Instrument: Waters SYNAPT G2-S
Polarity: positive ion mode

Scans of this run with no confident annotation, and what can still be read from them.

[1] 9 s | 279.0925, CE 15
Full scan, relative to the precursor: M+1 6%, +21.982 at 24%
69.058	15
77.039	9
81.896	9
121.022	10
129.069	29
133.909	7
133.913	10
134.095	33
141.070	10
164.900	8
166.085	5
171.040	7
173.052	15
183.036	36
183.114	7
199.028	6
201.047	100	C12H10OP+ (piece *P(=O)(c1ccccc1)c1ccccc1)
202.049	13
207.878	8
220.923	10
226.905	6
232.081	5
239.957	19
279.090	44
279.096	63	C18H16OP+ (precursor)
-> [M+H]+ of C18H15OP, probably Triphenylphosphine oxide, O=P(c1ccccc1)(c1ccccc1)c1ccccc1. Likely class: Benzene and substituted derivatives. Estimated probability 0.84.
Candidates for C18H15OP [M+H]+, with the chance of each: Triphenylphosphine oxide, O=P(c1ccccc1)(c1ccccc1)c1ccccc1 (0.84) | something else (0.16)

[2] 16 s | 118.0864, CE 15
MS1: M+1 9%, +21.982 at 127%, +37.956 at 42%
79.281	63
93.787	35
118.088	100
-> Ion formula probably C5H12NO2+. This scan alone may not settle the call.

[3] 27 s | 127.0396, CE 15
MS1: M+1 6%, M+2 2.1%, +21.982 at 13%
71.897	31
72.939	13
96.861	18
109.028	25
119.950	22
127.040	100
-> Ion formula probably C6H7O3+.

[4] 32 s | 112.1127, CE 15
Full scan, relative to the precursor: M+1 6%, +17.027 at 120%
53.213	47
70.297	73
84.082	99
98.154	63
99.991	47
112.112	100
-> Ion formula C7H14N+; adduct and structure open. May be an in-source fragment. Much of the strong signal is not assigned to this ion.

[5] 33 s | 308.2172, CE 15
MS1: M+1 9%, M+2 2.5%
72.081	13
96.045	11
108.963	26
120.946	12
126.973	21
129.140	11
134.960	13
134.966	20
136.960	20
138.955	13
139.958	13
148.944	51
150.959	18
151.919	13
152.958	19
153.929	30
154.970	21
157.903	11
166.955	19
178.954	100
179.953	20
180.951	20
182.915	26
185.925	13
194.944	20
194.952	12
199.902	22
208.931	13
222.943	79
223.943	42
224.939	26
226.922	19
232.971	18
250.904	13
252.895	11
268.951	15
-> By mass alone: 129.140 C7H17N2+, 72.081 C4H10N+.

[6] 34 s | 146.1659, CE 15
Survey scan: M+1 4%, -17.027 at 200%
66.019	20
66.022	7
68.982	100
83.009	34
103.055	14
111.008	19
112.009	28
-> No annotation.

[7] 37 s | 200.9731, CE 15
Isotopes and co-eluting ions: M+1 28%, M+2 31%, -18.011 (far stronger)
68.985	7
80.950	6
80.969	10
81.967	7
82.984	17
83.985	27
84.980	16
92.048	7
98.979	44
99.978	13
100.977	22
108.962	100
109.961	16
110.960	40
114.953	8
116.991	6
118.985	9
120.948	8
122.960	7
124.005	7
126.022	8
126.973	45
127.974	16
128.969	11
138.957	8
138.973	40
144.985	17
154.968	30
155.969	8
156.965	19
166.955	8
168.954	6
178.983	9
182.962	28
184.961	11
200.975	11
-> Neutral losses: H2O to 182.962, CH2O2 to 154.968, C2H2O3 to 126.973.

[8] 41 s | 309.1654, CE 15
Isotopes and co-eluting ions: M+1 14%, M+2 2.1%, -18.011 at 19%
67.054	10	C5H7+
73.030	9	C3H5O2+
74.099	11
81.032	24
81.058	14
82.066	9	C5H8N+
84.081	99	C5H10N+
96.046	12	C5H6NO+
99.096	13
112.897	76
128.071	52	C6H10NO2+ loss of C6H15NO5
130.086	42	C6H12NO2+ loss of C6H13NO5
131.090	11
148.082	21
150.092	10	C9H12NO+ loss of C3H13NO6
164.105	51
175.119	15
180.101	18
183.108	10
196.869	13
196.879	36
198.877	16
200.130	10	C10H18NO3+ loss of C2H7NO4
210.113	16	C11H16NO3+ loss of CH9NO4
212.848	18
225.112	22
225.122	100
226.128	13	C8H20NO6+ loss of C4H5NO
228.134	14
255.133	52	C12H19N2O4+ loss of 3 H2O
255.876	9
263.086	9
274.143	10
277.264	28
292.155	19
309.167	18	C12H25N2O7+ (precursor)
-> [M+H]+ of C12H24N2O7; best candidate, uncertain: fructosyl-lysine, NC(CCCCNCC(=O)C(O)C(O)C(O)CO)C(=O)O. This scan alone may not settle the call. Estimated probability 0.54.
Candidates for C12H24N2O7 [M+H]+, with the chance of each: fructosyl-lysine, NC(CCCCNCC(=O)C(O)C(O)C(O)CO)C(=O)O (0.54) | something else (0.46)
